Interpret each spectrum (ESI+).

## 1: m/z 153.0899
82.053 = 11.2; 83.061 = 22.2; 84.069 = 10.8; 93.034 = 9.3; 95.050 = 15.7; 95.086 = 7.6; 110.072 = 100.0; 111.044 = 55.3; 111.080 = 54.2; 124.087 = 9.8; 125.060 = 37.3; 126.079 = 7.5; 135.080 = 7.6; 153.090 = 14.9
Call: Mass differences fit C2H4 to 125.060, C2H2O to 111.080, C3H6 to 111.044. Fragments with one fitting formula: 125.060 C7H9O2+, 111.044 C6H7O2+, 95.086 C7H11+, 95.050 C6H7O+, 93.034 C6H5O+, 83.061 C4H7N2+. Eluted at 0.1 min.

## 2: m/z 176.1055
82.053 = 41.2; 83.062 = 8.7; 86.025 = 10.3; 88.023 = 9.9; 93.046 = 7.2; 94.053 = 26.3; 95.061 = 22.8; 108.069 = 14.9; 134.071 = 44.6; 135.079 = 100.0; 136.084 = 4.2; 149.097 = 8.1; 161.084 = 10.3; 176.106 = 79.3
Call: Fragments with one fitting formula: 134.071 C7H8N3+. Eluted at 0.1 min.

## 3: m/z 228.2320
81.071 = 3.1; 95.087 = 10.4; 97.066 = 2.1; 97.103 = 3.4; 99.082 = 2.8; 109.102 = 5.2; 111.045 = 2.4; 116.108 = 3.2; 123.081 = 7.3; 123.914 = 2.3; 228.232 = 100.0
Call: Tentative composition C14H30NO+. Eluted at 0.1 min.

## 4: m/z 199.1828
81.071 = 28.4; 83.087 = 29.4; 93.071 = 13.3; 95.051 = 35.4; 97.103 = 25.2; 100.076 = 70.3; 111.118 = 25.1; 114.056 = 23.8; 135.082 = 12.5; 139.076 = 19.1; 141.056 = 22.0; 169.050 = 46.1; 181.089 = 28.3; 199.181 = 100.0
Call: Fragments with one fitting formula: 100.076 C5H10NO+. Eluted at 0.3 min.

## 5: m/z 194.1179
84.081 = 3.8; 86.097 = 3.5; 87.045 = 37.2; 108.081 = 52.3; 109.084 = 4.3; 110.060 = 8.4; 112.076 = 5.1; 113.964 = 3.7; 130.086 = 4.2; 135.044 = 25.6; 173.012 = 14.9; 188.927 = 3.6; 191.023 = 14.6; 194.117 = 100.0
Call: Tentative composition C11H16NO2+. A better scan would help confirm this. Confidence 0.75. Eluted at 0.5 min.
Fragment ions: m/z 84.081 C5H10N+ (loss of C6H6O2) | m/z 86.097 C5H12N+ (loss of C6H4O2) | m/z 87.045 C4H7O2+ (loss of C7H9N) | m/z 108.081 C7H10N+ (loss of C4H6O2) | m/z 110.060 C6H8NO+ (loss of C5H8O) | m/z 112.076 C6H10NO+ (loss of C5H6O) | m/z 130.086 C6H12NO2+ (loss of C5H4) | m/z 135.044 C8H7O2+ (loss of C3H9N) | m/z 194.117 C11H16NO2+ precursor

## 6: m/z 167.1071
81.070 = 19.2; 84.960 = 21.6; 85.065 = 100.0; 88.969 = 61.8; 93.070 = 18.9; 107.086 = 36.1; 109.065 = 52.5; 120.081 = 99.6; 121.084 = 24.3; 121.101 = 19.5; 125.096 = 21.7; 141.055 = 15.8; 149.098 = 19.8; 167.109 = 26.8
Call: Mass differences fit CH2O2 to 121.101, C2H4O2 to 107.086. Fragments with one fitting formula: 121.101 C9H13+, 120.081 C8H10N+, 109.065 C7H9O+, 107.086 C8H11+, 93.070 C7H9+, 85.065 C5H9O+, 81.070 C6H9+. Possible markers: 120.081 (phenylalanine immonium). Eluted at 0.5 min.

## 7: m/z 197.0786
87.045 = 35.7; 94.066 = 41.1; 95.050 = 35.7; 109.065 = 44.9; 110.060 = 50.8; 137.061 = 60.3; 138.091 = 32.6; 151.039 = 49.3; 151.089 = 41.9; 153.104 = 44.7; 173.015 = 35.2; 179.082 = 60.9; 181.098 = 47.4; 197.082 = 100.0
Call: Fragments with one fitting formula: 94.066 C6H8N+, 87.045 C4H7O2+. Eluted at 0.5 min.

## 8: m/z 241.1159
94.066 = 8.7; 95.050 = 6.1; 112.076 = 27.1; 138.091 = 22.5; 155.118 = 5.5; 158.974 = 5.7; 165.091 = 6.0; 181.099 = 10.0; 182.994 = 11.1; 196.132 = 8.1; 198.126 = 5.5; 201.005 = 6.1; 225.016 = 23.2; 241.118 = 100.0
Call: Fragments with one fitting formula: 155.118 C8H15N2O+, 112.076 C6H10NO+. Eluted at 0.5 min.

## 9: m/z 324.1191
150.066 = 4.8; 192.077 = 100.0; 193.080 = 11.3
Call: Mass differences fit C5H8O4 to 192.077. Formula candidates: C14H18N3O6+ 0.77. The first would be C14H17N3O6 as [M+H]+. Assuming C14H18N3O6+: main product ions: 192.077 C9H10N3O2+, 150.066 C7H8N3O+. Eluted at 0.6 min.

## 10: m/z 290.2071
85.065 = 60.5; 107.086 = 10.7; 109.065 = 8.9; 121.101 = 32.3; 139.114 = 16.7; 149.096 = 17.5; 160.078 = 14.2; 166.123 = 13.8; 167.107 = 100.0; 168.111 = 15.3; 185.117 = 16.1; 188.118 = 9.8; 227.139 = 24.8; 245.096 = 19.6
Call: Fragments with one fitting formula: 85.065 C5H9O+. Formula candidates: C13H28N3O4+ 0.19. Eluted at 0.6 min.

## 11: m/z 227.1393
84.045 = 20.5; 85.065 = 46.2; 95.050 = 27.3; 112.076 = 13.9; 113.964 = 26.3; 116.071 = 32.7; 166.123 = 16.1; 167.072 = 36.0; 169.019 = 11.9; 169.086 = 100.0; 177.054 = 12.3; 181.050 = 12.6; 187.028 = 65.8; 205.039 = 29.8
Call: Tentative composition C11H19N2O3+. The call may need more than this one scan. Confidence 0.61. Eluted at 0.6 min.
Fragment ions: m/z 84.045 C4H6NO+ (loss of C7H13NO2) | m/z 85.065 C5H9O+ (loss of C6H10N2O2) | m/z 95.050 C6H7O+ (loss of C5H12N2O2) | m/z 112.076 C6H10NO+ (loss of C5H9NO2) | m/z 116.071 C5H10NO2+ (loss of C6H9NO) | m/z 166.123 C10H16NO+ (loss of CH3NO2) | m/z 169.086 C9H13O3+ (loss of C2H6N2)

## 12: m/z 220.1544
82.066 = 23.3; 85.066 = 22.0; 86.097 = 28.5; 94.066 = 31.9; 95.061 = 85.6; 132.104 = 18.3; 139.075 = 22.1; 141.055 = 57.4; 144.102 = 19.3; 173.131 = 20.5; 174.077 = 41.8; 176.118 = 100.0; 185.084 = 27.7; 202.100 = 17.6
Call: Ion formula C10H22NO4+; adduct and structure open. A better scan would help confirm this. Much of the strong signal is not assigned to this ion. Eluted at 0.6 min.

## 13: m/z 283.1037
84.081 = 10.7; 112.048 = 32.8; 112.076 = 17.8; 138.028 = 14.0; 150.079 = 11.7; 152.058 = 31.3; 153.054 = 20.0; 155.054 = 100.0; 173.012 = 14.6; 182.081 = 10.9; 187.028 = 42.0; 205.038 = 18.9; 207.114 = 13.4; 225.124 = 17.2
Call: Tentative composition C11H15N4O5+. The call may need more than this one scan. Confidence 0.79. Eluted at 0.6 min.
Fragment ions: m/z 84.081 C5H10N+ (loss of C6H5N3O5) | m/z 112.076 C6H10NO+ (loss of C5H5N3O4) | m/z 150.079 C8H10N2O+• | m/z 152.058 C7H8N2O2+• | m/z 153.054 C8H9O3+ (loss of C3H6N4O2) | m/z 182.081 C9H12NO3+ (loss of C2H3N3O2)

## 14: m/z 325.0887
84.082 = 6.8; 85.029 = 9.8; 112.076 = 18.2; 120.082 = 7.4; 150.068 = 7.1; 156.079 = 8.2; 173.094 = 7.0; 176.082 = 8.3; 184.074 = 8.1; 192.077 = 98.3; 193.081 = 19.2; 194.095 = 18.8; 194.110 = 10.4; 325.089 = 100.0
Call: Tentative composition C13H18NaO8+. A better scan would help confirm this. Confidence 0.83. Eluted at 0.6 min.
Fragment ions: m/z 85.029 C4H5O2+ | m/z 173.094 C10H14NaO+ (loss of C3H4O7) | m/z 325.089 C13H18NaO8+ precursor

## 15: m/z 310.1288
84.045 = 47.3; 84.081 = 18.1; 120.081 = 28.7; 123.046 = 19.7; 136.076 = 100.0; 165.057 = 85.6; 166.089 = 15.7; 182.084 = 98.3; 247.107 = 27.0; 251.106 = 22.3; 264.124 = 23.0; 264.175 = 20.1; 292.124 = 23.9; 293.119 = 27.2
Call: Tentative composition C15H20NO6+. A better scan would help confirm this. Eluted at 0.6 min.

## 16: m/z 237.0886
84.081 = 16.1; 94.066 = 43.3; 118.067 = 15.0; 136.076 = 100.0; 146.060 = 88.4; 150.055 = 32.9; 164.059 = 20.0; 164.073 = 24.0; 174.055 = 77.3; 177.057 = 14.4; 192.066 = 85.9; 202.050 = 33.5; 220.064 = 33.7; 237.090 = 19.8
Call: Probably not a sample metabolite as such: calcium adduct ion, CaC7H19NO5+. Confidence 0.56. Eluted at 0.6 min.

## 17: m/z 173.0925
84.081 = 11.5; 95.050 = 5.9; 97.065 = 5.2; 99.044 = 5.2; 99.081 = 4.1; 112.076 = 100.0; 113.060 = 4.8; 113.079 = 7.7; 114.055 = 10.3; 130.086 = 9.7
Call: C7H13N2O3+; most likely C7H12N2O3 as [M+H]+. No structure assigned. Confidence 0.86. Eluted at 0.6 min.
Fragment ions: m/z 84.081 C5H10N+ (loss of C2H3NO3) | m/z 95.050 C6H7O+ (loss of CH6N2O2) | m/z 97.065 C6H9O+ (loss of CH4N2O2) | m/z 99.044 C5H7O2+ (loss of C2H6N2O) | m/z 99.081 C6H11O+ (loss of CH2N2O2) | m/z 112.076 C6H10NO+ (loss of CH3NO2) | m/z 113.060 C6H9O2+ (loss of CH4N2O) | m/z 114.055 C5H8NO2+ (loss of C2H5NO) | m/z 130.086 C6H12NO2+ (loss of HNCO)

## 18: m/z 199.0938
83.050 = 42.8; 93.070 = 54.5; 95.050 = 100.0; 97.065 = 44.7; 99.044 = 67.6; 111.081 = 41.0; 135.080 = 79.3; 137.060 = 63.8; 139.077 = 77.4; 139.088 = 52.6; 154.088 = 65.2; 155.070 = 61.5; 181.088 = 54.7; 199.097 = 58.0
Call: Fragments with one fitting formula: 155.070 C8H11O3+. Eluted at 0.6 min.

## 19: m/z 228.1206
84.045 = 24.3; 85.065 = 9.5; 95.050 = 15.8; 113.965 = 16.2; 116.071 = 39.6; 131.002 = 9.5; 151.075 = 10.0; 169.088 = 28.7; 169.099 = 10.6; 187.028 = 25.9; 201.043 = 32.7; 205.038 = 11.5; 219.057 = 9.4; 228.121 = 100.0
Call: Ion formula C9H19NNaO4+; adduct and structure open. This ion alone may not settle the call. Eluted at 0.6 min.

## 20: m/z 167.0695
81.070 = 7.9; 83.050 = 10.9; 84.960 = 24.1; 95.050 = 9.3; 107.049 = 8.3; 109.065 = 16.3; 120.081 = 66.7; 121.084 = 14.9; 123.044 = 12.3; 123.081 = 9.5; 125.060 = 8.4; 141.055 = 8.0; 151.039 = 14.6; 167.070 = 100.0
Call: Mass differences fit C2H2O to 125.060, C2H4O2 to 107.049, C3H2O3 to 81.070. Fragments with one fitting formula: 141.055 C7H9O3+, 125.060 C7H9O2+, 123.044 C7H7O2+, 109.065 C7H9O+, 107.049 C7H7O+, 95.050 C6H7O+, 83.050 C5H7O+, 81.070 C6H9+. Eluted at 0.7 min.

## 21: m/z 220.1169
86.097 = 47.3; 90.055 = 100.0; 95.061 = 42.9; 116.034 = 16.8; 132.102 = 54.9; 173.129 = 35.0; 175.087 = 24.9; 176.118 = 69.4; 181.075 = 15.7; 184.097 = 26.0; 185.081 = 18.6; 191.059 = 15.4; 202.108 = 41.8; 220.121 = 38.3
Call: Tentative composition C9H18NO5+. Confidence 0.83. Eluted at 0.7 min.
Fragment ions: m/z 86.097 C5H12N+ (loss of C4H6O5) | m/z 90.055 C3H8NO2+ (loss of C6H10O3) | m/z 116.034 C4H6NO3+ (loss of C5H12O2) | m/z 132.102 C6H14NO2+ (loss of C3H4O3) | m/z 184.097 C9H14NO3+ (loss of 2 H2O) | m/z 185.081 C9H13O4+ (loss of H2O + NH3) | m/z 202.108 C9H16NO4+ (loss of H2O) | m/z 220.121 C9H18NO5+ precursor

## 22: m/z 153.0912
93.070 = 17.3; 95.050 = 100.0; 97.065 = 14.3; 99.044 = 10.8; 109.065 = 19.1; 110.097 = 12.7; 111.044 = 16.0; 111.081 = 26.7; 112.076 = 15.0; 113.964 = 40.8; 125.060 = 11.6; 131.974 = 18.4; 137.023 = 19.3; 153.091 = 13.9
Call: C9H13O2+; most likely C9H12O2 as [M+H]+. No structure assigned. Confidence 0.70. Eluted at 0.7 min.
Fragment ions: m/z 93.070 C7H9+ (loss of C2H4O2) | m/z 95.050 C6H7O+ (loss of C3H6O) | m/z 97.065 C6H9O+ (loss of C3H4O) | m/z 99.044 C5H7O2+ (loss of C4H6) | m/z 109.065 C7H9O+ (loss of C2H4O) | m/z 111.044 C6H7O2+ (loss of C3H6) | m/z 111.081 C7H11O+ (loss of C2H2O) | m/z 125.060 C7H9O2+ (loss of C2H4) | m/z 153.091 C9H13O2+ precursor

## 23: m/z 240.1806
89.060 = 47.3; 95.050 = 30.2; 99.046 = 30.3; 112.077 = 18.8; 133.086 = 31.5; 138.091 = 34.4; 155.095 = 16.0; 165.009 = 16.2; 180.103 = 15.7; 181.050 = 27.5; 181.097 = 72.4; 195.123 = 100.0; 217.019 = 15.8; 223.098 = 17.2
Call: Ion formula C10H26NO5+; adduct and structure open. A better scan would help confirm this. Eluted at 0.7 min.

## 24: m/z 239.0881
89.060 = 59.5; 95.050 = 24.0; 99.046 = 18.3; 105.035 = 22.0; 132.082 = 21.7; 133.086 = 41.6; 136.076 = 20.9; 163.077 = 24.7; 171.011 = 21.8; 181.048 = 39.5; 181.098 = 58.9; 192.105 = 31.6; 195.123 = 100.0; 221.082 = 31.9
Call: Fragments with one fitting formula: 95.050 C6H7O+, 89.060 C4H9O2+. Possible markers: 89.060 (polyethylene glycol unit). Eluted at 0.7 min.

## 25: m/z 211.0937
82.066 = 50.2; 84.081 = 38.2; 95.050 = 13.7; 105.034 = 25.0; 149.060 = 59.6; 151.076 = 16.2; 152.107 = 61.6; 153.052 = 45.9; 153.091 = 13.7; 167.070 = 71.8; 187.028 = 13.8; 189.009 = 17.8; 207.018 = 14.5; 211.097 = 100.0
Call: Not annotated. Eluted at 0.7 min.

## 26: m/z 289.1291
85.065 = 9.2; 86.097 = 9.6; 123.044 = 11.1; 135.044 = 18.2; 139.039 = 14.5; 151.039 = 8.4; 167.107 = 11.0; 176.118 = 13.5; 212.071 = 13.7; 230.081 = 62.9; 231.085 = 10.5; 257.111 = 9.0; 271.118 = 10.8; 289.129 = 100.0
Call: C14H17N4O3+; most likely C14H16N4O3 as [M+H]+. No structure assigned. Confidence 0.74. Eluted at 0.7 min.
Fragment ions: m/z 85.065 C5H9O+ | m/z 86.097 C5H12N+ | m/z 123.044 C7H7O2+ (loss of C7H10N4O) | m/z 135.044 C8H7O2+ (loss of C6H10N4O) | m/z 139.039 C7H7O3+ (loss of C7H10N4) | m/z 151.039 C8H7O3+ (loss of C6H10N4) | m/z 167.107 C10H15O2+ (loss of C4H2N4O) | m/z 176.118 C10H14N3+ (loss of C4H3NO3) | m/z 212.071 C13H10NO2+ (loss of CH7N3O) | m/z 230.081 C13H12NO3+ (loss of CH5N3) | m/z 271.118 C14H15N4O2+ (loss of H2O) | m/z 289.129 C14H17N4O3+ precursor

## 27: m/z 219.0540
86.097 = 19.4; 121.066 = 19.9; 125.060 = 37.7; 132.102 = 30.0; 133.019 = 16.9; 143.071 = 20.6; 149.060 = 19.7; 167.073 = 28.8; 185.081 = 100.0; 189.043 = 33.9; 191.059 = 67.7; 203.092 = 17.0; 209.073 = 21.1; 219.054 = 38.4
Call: Probably not a sample metabolite as such: iron adduct ion, FeC5H15N4O2+. A better scan would help confirm this. Confidence 0.87. Eluted at 0.7 min.

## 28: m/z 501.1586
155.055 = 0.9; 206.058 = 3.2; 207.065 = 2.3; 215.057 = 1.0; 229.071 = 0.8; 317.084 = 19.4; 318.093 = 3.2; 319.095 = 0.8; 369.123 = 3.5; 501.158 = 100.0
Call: [M+Na]+ of C20H30O13; a weak lead is COc1cc(OC)c(OC2OC(COC3OCC(O)(CO)C3O)C(O)C(O)C2O)c(OC)c1 or something close to it. Likely class: Organooxygen compounds. Confidence 0.50. Eluted at 0.7 min.
Fragment ions: m/z 155.055 C4H11O6+ | m/z 206.058 C11H10O4+• | m/z 207.065 C11H11O4+ | m/z 229.071 C10H13O6+ | m/z 317.084 C11H18NaO9+ (loss of C9H12O4) | m/z 501.158 C20H30NaO13+ precursor

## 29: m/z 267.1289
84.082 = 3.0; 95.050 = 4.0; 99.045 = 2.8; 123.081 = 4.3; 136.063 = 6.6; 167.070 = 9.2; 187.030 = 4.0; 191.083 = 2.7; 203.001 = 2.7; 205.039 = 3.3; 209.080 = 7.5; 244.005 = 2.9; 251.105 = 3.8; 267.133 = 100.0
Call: No confident match or formula. Eluted at 0.8 min.

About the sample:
Organism listed for the study: Bike
MS platform: Q Exactive
Study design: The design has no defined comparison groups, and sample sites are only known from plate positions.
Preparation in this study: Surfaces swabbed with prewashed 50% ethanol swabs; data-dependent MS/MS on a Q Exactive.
This injection: material: swab of bike, helmet or lock surface; setting: bike and helmet surfaces; extract: 50% ethanol swab
Dataset: Wide MS Course Human Habitat Group 1
